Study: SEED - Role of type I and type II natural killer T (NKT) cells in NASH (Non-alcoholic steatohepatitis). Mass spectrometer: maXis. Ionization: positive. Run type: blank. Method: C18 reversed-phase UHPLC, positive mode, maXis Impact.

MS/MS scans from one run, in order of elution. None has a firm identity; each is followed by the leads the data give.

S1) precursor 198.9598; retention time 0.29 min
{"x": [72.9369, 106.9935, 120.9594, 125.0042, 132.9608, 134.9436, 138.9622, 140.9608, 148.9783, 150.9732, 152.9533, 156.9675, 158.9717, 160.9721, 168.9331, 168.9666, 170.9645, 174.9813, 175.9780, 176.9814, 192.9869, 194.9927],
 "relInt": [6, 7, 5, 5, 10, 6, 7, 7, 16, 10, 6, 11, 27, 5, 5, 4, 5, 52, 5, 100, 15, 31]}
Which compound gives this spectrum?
Likely inorganic or metal-containing ion.

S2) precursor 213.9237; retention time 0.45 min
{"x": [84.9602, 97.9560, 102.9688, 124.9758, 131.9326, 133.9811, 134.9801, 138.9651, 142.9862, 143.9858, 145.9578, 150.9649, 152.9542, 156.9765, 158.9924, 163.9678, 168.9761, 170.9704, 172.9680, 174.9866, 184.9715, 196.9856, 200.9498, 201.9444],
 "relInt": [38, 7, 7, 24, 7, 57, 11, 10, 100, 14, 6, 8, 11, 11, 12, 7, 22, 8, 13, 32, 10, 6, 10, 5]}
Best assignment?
Likely inorganic or metal-containing ion.

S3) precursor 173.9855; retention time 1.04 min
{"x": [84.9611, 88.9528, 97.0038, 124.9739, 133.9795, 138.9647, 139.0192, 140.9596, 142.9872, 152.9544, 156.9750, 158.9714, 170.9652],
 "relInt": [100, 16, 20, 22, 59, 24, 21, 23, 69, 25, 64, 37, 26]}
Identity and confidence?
Likely inorganic or metal-containing ion.

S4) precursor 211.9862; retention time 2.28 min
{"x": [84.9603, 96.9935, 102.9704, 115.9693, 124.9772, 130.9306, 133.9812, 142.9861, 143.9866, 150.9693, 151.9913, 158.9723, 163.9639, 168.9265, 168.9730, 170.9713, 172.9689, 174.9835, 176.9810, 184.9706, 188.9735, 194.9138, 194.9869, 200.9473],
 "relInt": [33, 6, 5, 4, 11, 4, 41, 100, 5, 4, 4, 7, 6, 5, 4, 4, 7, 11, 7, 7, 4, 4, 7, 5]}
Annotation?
Likely inorganic or metal-containing ion.

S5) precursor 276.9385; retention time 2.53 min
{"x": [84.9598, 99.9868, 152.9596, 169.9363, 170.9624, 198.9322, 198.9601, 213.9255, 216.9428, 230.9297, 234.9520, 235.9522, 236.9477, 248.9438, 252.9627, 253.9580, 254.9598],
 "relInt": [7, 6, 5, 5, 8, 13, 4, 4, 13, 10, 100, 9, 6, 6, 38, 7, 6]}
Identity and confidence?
Likely inorganic or metal-containing ion.

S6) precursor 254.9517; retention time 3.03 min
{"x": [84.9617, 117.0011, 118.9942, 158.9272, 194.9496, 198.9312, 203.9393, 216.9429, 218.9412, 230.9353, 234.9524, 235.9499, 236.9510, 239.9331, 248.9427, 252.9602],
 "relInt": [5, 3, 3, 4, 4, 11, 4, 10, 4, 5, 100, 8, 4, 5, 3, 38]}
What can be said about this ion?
Likely inorganic or metal-containing ion.

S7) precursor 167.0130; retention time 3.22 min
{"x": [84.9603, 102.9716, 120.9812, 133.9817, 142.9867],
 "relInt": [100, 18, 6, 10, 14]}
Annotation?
Likely inorganic or metal-containing ion.

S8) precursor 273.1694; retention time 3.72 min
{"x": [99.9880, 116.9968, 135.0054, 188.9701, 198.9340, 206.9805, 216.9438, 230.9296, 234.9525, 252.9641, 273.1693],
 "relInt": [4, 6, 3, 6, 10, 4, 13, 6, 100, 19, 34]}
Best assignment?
Likely inorganic or metal-containing ion.

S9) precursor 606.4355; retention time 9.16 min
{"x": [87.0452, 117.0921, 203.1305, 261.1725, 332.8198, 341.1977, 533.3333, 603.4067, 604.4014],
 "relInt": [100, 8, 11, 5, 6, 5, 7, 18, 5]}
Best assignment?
No confident formula. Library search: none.

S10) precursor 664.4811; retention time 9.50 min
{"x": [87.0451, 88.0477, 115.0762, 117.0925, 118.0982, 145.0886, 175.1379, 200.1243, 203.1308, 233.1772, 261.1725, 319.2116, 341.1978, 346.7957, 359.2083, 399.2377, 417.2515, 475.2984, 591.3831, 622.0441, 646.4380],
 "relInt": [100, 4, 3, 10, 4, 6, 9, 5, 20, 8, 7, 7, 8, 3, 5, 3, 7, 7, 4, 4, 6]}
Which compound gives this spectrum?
Formula candidates: C35H70NO8S+ (80% of fragment height). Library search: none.

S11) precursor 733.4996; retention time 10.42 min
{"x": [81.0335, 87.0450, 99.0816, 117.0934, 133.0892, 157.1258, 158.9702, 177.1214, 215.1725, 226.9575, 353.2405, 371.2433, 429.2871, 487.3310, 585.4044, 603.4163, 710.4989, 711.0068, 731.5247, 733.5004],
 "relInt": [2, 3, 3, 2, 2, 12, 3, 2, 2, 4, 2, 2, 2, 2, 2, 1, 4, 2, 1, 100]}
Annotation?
No confident formula. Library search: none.

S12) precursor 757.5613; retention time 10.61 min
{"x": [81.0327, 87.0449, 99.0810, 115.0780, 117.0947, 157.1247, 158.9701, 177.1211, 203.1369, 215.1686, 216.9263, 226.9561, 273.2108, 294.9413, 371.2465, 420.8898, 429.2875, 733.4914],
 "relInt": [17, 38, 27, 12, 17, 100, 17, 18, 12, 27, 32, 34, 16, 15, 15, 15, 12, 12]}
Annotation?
No confident formula. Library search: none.

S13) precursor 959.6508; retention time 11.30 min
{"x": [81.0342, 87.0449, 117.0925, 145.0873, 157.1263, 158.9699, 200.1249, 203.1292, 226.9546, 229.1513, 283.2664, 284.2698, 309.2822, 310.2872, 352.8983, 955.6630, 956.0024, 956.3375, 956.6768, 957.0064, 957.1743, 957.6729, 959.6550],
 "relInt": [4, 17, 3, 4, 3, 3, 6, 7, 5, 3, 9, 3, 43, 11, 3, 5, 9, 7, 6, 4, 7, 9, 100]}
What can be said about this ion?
No confident formula. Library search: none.

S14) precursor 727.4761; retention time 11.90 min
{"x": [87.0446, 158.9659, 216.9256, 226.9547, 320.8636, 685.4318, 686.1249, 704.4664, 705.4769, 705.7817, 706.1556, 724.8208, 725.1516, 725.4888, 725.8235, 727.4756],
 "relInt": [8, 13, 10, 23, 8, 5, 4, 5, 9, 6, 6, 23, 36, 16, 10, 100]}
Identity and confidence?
Losses from the precursor: C3H6 to 685.4318. No confident formula. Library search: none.
